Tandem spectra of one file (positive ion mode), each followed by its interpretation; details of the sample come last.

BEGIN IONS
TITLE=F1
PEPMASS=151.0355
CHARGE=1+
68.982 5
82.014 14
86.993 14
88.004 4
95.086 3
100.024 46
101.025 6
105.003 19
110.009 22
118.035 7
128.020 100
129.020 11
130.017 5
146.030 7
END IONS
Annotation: Likely magnesium adduct ion: MgC5H7N2O2+. Estimated probability 0.79. Eluted at 4.7 min.

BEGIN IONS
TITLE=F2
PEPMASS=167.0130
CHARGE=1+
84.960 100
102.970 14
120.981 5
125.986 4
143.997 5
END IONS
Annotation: Likely inorganic or metal-containing ion. Estimated probability 0.80. Eluted at 4.7 min.

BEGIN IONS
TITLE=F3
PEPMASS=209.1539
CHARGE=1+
57.070 5 C4H9+
80.948 5
84.960 7
93.070 4 C7H9+
95.086 9 C7H11+
105.034 26 C7H5O+
125.096 9 C8H13O+ (loss of C5H8O)
135.117 7 C10H15+ (loss of C3H6O2)
146.030 11
149.060 54
153.091 7 C9H13O2+ (loss of C4H8)
153.128 11 C10H17O+ (loss of C3H4O)
164.144 4
209.154 100 precursor
END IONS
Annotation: Tentative composition C13H21O2+. Estimated probability 0.67. Eluted at 4.7 min.

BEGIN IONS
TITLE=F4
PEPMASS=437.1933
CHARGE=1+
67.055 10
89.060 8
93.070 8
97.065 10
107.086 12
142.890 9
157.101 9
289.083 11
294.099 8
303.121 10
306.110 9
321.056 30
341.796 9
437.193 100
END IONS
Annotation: Tentative composition C24H30NaO6+. A better scan would help confirm this. Eluted at 4.7 min.

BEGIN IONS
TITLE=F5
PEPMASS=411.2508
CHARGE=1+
59.892 3
69.070 5 C5H9+
71.086 4 C5H11+
89.060 16
90.976 3
91.889 6
108.025 3
111.081 3 C7H11O+
111.117 4 C8H15+
119.086 3 C9H11+
133.086 5
180.990 19
195.123 5
411.251 100 precursor
END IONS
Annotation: Ion C24H36NaO4+, likely [M+Na]+ of C24H36O4; structure open. Another ion of the same compound would help confirm this. Estimated probability 0.77. Eluted at 4.8 min.

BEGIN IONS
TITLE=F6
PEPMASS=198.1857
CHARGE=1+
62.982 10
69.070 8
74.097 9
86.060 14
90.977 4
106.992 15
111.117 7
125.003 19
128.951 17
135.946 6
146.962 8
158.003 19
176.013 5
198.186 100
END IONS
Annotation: Ion formula C12H24NO+; adduct and structure open. A better scan would help confirm this. Eluted at 4.8 min.

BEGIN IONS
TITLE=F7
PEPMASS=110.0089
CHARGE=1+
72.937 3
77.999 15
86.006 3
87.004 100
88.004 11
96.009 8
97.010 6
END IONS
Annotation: Likely magnesium adduct ion: MgC3H4NO2+. Estimated probability 0.94. Eluted at 4.8 min.

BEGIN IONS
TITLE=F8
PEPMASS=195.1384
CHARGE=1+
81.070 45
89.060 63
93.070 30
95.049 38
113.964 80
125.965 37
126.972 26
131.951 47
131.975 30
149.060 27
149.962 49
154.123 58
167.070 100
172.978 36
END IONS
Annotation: Ion C12H19O2+, likely [M+H]+ of C12H18O2; structure open. Some main peaks are unassigned, so the spectrum may be mixed. Eluted at 4.8 min.

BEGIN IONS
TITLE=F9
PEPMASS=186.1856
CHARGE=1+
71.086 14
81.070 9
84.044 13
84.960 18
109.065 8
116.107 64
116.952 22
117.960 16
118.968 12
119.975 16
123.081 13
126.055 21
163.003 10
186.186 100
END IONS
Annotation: Ion C11H24NO+, likely [M+H]+ of C11H23NO; structure open. Eluted at 4.9 min.

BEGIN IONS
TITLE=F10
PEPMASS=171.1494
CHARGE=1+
72.045 12 C3H6NO+ (loss of C6H13N)
72.081 9 C4H10N+ (loss of C5H9NO)
88.953 21
89.071 31 C3H9N2O+ (loss of C6H10)
100.112 100 C6H14N+ (loss of C3H5NO)
111.081 9 C7H11O+ (loss of C2H8N2)
122.019 16
130.967 12
132.004 11
137.096 11
148.977 14
150.014 27
154.123 28 C9H16NO+ (loss of NH3)
171.149 30 precursor
END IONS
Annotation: Ion C9H19N2O+, likely [M+H]+ of C9H18N2O; structure open. Estimated probability 0.83. Eluted at 4.9 min.

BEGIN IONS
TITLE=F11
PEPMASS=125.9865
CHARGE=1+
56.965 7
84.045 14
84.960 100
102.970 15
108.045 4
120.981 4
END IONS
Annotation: Likely calcium adduct ion: CaC3H4NO2+. Estimated probability 0.65. Eluted at 4.9 min.

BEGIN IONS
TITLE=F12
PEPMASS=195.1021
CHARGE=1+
81.070 14 C6H9+
89.060 17
95.049 75 C6H7O+
113.964 26
123.081 14 C8H11O+ (loss of C3H4O2)
125.964 11
131.951 12
135.044 13 C8H7O2+ (loss of C3H8O)
149.060 28 C9H9O2+ (loss of C2H6O)
149.962 19
154.123 16
167.070 100 C9H11O3+ (loss of C2H4)
168.074 10
172.978 14
END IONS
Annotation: Ion C11H15O3+, likely [M+H]+ of C11H14O3; structure open. Estimated probability 0.90. Eluted at 4.9 min.
Possible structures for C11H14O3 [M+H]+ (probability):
- Butyl paraben, CCCCOC(=O)c1ccc(O)cc1 (0.07)
- Ethyl 4-ethoxybenzoate, CCOC(=O)c1ccc(OCC)cc1 (0.05)
- none of these (0.88)

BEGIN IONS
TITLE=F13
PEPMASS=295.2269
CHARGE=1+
67.055 46 C5H7+
69.070 40 C5H9+
71.086 54 C5H11+
81.070 72 C6H9+
83.086 38 C6H11+
90.977 100
93.070 51 C7H9+
95.086 56 C7H11+
107.086 41 C8H11+
109.101 37 C8H13+
135.117 35 C10H15+
158.964 42
277.216 58 C18H29O2+ (loss of H2O)
295.227 52 precursor
END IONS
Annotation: Ion C18H31O3+, likely [M+H]+ of C18H30O3; structure open. Estimated probability 0.84. Eluted at 4.9 min.

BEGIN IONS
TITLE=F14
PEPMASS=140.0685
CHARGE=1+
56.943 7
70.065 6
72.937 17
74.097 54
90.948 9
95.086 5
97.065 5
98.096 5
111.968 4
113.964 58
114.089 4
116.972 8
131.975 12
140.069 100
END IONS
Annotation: Small ions: 70.065 C4H8N+. No formula scored well. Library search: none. Eluted at 4.9 min.

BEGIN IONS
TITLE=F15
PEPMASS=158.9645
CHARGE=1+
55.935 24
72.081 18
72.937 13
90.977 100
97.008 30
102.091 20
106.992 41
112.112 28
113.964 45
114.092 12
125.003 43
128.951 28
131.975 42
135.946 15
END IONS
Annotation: Likely inorganic or metal-containing ion. A better scan would help confirm this. Estimated probability 0.78. Eluted at 4.9 min.

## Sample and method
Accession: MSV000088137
